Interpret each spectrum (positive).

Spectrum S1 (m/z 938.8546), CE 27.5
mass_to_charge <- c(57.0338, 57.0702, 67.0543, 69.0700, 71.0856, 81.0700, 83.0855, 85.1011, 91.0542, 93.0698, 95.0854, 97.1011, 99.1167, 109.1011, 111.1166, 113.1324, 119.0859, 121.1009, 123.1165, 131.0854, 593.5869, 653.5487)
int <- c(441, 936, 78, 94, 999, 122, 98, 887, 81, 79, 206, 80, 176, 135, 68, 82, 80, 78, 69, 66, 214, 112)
Small ions: 131.0854 C10H11+, 123.1165 C9H15+, 121.1009 C9H13+, 119.0859 C9H11+, 113.1324 C8H17+, 111.1166 C8H15+, 109.1011 C8H13+, 99.1167 C7H15+, 97.1011 C7H13+, 95.0854 C7H11+, 93.0698 C7H9+, 91.0542 C7H7+, 85.1011 C6H13+, 83.0855 C6H11+, 81.0700 C6H9+, 71.0856 C5H11+, 69.0700 C5H9+, 67.0543 C5H7+, 57.0702 C4H9+, 57.0338 C3H5O+. Elutes at 1521 s.

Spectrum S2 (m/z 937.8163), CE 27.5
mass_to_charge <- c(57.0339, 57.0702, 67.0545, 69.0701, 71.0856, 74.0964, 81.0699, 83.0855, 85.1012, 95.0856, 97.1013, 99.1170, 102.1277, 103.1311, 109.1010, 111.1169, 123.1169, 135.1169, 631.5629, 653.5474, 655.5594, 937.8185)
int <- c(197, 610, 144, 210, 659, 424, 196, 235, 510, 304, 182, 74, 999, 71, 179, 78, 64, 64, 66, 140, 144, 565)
Composition C59H110NaO6+; not identified further. Class: Glycerolipids. This ion alone may not settle the call. Elutes at 1522 s.
Peak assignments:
- 937.8185 C59H110NaO6+ precursor
- 653.5474 C41H74NaO4+
- 135.1169 C10H15+
- 123.1169 C9H15+
- 111.1169 C8H15+
- 109.1010 C8H13+
- 99.1170 C7H15+
- 97.1013 C7H13+
- 95.0856 C7H11+
- 85.1012 C6H13+
- 83.0855 C6H11+
- 81.0699 C6H9+
- 71.0856 C5H11+
- 69.0701 C5H9+
- 67.0545 C5H7+
- 57.0702 C4H9+
- 57.0339 C3H5O+

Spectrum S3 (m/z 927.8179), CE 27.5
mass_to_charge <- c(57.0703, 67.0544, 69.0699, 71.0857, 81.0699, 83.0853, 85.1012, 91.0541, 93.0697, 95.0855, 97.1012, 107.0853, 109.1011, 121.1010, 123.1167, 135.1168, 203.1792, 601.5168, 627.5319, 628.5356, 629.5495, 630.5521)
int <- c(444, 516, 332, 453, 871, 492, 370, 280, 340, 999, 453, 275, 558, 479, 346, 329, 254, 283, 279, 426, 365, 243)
Tentative composition C59H108NO6+. Elutes at 1520 s.

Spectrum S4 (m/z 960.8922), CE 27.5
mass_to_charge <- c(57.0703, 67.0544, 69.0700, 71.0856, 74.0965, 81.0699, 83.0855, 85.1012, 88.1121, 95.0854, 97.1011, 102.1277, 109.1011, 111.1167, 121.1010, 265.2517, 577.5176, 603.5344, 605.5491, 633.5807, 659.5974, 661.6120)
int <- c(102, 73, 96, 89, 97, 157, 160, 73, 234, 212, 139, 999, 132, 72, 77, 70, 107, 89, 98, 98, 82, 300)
Composition C61H118NO6+; not identified further. A better scan would help confirm this. Elutes at 1524 s.
Peak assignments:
- 661.6120 C43H81O4+
- 659.5974 C43H79O4+
- 633.5807 C41H77O4+
- 605.5491 C39H73O4+
- 603.5344 C39H71O4+
- 577.5176 C37H69O4+
- 265.2517 C18H33O+
- 121.1010 C9H13+
- 111.1167 C8H15+
- 109.1011 C8H13+
- 97.1011 C7H13+
- 95.0854 C7H11+
- 85.1012 C6H13+
- 83.0855 C6H11+
- 81.0699 C6H9+
- 71.0856 C5H11+
- 69.0700 C5H9+
- 67.0544 C5H7+
- 57.0703 C4H9+

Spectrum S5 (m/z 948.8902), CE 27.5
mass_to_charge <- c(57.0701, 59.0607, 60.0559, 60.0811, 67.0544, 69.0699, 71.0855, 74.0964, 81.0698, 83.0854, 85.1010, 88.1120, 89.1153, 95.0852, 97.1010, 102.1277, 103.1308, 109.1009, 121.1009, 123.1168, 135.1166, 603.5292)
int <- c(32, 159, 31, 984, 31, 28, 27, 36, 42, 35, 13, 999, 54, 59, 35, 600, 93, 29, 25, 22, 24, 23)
Tentative composition C60H118NO6+. A better scan would help confirm this. Elutes at 1512 s.
Peak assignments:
- 95.0852 C7H11+
- 81.0698 C6H9+

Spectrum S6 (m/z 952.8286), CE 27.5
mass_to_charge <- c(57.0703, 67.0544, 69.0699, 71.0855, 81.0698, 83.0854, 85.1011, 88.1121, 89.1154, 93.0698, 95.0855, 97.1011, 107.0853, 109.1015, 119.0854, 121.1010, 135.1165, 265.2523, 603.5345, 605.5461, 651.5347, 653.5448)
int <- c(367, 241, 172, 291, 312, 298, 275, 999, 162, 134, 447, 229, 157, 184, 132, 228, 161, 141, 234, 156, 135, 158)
Composition C61H110NO6+; not identified further. A better scan would help confirm this. Elutes at 1519 s.
Peak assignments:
- 651.5347 C43H71O4+
- 603.5345 C39H71O4+
- 265.2523 C18H33O+
- 135.1165 C10H15+
- 121.1010 C9H13+
- 119.0854 C9H11+
- 109.1015 C8H13+
- 107.0853 C8H11+
- 97.1011 C7H13+
- 95.0855 C7H11+
- 93.0698 C7H9+
- 85.1011 C6H13+
- 83.0854 C6H11+
- 81.0698 C6H9+
- 71.0855 C5H11+
- 69.0699 C5H9+
- 67.0544 C5H7+
- 57.0703 C4H9+

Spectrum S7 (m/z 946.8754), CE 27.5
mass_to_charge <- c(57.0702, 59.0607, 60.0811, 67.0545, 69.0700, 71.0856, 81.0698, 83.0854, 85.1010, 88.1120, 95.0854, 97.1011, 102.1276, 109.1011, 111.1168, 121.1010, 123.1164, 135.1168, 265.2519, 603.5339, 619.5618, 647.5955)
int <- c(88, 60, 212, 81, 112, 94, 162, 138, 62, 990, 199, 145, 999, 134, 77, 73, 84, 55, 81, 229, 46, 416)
Composition C60H116NO6+; not identified further. A better scan would help confirm this. Elutes at 1515 s.
Peak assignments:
- 647.5955 C42H79O4+
- 603.5339 C39H71O4+
- 265.2519 C18H33O+
- 135.1168 C10H15+
- 123.1164 C9H15+
- 121.1010 C9H13+
- 111.1168 C8H15+
- 109.1011 C8H13+
- 97.1011 C7H13+
- 95.0854 C7H11+
- 85.1010 C6H13+
- 83.0854 C6H11+
- 81.0698 C6H9+
- 71.0856 C5H11+
- 69.0700 C5H9+
- 67.0545 C5H7+
- 57.0702 C4H9+

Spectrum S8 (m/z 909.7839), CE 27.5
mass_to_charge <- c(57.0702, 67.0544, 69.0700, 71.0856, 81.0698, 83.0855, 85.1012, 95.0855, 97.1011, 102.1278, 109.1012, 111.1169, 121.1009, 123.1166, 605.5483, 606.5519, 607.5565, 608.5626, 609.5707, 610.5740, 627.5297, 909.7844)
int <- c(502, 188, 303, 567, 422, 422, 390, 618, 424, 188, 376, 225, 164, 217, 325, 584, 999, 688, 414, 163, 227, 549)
Tentative composition C57H106NaO6+. The spectrum may be mixed. Elutes at 1521 s.
Peak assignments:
- 909.7844 C57H106NaO6+ precursor
- 627.5297 C39H72NaO4+
- 123.1166 C9H15+
- 121.1009 C9H13+
- 111.1169 C8H15+
- 109.1012 C8H13+
- 97.1011 C7H13+
- 95.0855 C7H11+
- 85.1012 C6H13+
- 83.0855 C6H11+
- 81.0698 C6H9+
- 71.0856 C5H11+
- 69.0700 C5H9+
- 67.0544 C5H7+
- 57.0702 C4H9+

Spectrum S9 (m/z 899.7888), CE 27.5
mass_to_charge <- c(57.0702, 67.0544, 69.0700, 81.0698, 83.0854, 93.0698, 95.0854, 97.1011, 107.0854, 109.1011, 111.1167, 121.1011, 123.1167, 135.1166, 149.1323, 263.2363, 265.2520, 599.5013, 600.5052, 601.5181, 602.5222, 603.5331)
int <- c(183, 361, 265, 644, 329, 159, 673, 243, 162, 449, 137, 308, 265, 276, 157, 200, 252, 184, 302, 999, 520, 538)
Tentative composition C57H104NO6+. Elutes at 1515 s.

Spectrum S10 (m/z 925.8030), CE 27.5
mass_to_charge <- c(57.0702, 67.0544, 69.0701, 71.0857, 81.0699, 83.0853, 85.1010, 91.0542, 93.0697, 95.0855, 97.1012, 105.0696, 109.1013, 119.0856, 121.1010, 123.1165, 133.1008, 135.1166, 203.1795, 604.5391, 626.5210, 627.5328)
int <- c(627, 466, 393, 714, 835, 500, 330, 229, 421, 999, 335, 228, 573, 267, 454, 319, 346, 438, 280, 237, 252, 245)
Tentative composition C59H106NO6+. Elutes at 1512 s.

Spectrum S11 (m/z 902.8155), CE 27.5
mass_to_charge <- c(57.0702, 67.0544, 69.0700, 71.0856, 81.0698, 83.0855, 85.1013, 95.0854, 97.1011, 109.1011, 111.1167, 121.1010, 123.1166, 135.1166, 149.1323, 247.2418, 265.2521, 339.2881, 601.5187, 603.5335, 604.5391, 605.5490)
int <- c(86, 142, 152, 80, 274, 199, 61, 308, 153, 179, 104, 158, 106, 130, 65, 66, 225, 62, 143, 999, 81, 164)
Tentative composition C55H109NNaO6+. This ion alone may not settle the call. Elutes at 1513 s.
Peak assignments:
- 603.5335 C37H72NaO4+
- 339.2881 C21H39O3+
- 265.2521 C18H33O+
- 247.2418 C18H31+
- 149.1323 C11H17+
- 135.1166 C10H15+
- 123.1166 C9H15+
- 121.1010 C9H13+
- 111.1167 C8H15+
- 109.1011 C8H13+
- 97.1011 C7H13+
- 95.0854 C7H11+
- 85.1013 C6H13+
- 83.0855 C6H11+
- 81.0698 C6H9+
- 71.0856 C5H11+
- 69.0700 C5H9+
- 67.0544 C5H7+
- 57.0702 C4H9+

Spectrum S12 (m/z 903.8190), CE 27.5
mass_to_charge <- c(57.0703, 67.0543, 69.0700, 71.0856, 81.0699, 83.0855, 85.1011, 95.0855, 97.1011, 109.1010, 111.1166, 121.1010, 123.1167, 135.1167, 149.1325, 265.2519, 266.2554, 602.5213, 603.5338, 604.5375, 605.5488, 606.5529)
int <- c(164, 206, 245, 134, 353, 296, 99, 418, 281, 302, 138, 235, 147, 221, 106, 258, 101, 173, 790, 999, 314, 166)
Composition C57H108NO6+; not identified further. Class: Glycerolipids. What was isolated is the M+1 isotope of that ion. Elutes at 1513 s.

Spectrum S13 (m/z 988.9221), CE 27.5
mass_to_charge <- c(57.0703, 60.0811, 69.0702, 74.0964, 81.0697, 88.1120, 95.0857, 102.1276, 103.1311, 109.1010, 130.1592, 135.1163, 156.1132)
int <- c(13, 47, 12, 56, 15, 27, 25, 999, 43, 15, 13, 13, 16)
Tentative composition C63H122NO6+. Elutes at 1521 s.

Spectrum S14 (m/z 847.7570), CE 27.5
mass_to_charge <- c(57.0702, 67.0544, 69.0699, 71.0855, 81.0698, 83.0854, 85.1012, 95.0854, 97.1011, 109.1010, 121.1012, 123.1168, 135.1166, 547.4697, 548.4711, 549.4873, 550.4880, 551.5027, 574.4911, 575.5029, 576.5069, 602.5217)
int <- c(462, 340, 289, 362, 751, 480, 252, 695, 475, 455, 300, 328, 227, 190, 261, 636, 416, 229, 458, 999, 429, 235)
Tentative composition C53H100NO6+. Elutes at 1522 s.

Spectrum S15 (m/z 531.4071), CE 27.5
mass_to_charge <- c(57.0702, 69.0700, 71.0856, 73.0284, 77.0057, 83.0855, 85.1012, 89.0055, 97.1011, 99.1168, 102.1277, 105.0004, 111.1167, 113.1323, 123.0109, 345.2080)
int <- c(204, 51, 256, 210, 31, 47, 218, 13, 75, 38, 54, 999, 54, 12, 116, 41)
Likely CCCCCCCCCCCCOC(=O)CCSCCC(=O)OCCCCCCC(O)CCCCC or a close isomer (C30H58O5S, [M+H]+). Class: Carboxylic acids and derivatives. Elutes at 1519 s.
Candidates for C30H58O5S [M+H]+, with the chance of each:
- Didodecyl 3,3'-sulphinylbispropionate, CCCCCCCCCCCCOC(=O)CC[S+]([O-])CCC(=O)OCCCCCCCCCCCC 0.30
- CCCCCCCCCCCCOC(=O)CCSCCC(=O)OCCCCCCC(O)CCCCC 0.05
- CCCCCCCCCCCCOC(=O)CCSCC(O)C(=O)OCCCCCCCCCCCC 0.04
- CC(C)CCCCCCCCCOC(=O)CC[S+]([O-])CCC(=O)OCCCCCCCCCC(C)C (in silico) 0.03
- CCCCCCCCCCCCOC(=O)CCSCCC(=O)OCCCCCCCCCCCCO (in silico) 0.03
- not listed 0.55
Peak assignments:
- 345.2080 C18H33O4S+ loss of C12H26O
- 123.0109 C3H7O3S+
- 111.1167 C8H15+
- 105.0004 C3H5O2S+
- 97.1011 C7H13+
- 85.1012 C6H13+
- 83.0855 C6H11+
- 73.0284 C3H5O2+
- 71.0856 C5H11+
- 69.0700 C5H9+
- 57.0702 C4H9+

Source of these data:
Mass spectrometer: Thermo Q Exactive Orbitrap
Run type: pooled QC
Method: positive mode
Sample: treatment: High Fat Diet; material: Heart; sample source: Heart
Title: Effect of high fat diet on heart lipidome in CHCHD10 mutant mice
